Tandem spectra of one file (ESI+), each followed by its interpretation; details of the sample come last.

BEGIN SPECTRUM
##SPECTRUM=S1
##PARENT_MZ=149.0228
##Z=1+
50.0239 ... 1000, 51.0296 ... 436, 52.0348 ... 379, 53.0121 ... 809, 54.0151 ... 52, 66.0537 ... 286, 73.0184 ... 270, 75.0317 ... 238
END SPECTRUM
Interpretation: Best ion formula, uncertain: C8H5O3+. This scan alone may not settle the call. Much of the strong signal is not assigned to this ion. It comes off at 2.0 min.

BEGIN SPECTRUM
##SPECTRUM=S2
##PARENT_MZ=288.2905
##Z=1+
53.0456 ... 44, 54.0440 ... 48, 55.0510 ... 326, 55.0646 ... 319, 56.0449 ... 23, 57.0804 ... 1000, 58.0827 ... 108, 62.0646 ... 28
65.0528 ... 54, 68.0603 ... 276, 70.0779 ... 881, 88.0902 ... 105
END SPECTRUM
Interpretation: Best ion formula, uncertain: C17H38NO2+. This scan alone may not settle the call. Much of the strong signal is not assigned to this ion. It comes off at 2.0 min.

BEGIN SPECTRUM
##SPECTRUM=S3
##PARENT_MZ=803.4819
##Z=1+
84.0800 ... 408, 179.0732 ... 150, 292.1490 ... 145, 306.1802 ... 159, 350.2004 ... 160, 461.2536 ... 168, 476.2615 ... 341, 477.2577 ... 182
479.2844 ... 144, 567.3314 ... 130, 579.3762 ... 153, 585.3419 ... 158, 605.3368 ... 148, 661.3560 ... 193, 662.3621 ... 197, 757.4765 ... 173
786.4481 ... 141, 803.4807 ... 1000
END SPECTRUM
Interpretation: Losses from the precursor: CH2O2 to 757.4765. By mass alone: 84.0800 C5H10N+. It comes off at 2.1 min.

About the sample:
Organism: Antarctic bacteria
Mass spectrometer: Agilent QTOF
Data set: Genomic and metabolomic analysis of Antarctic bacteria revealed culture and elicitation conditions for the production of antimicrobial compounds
Keywords: Metabolome, Antarctic, Bacteria
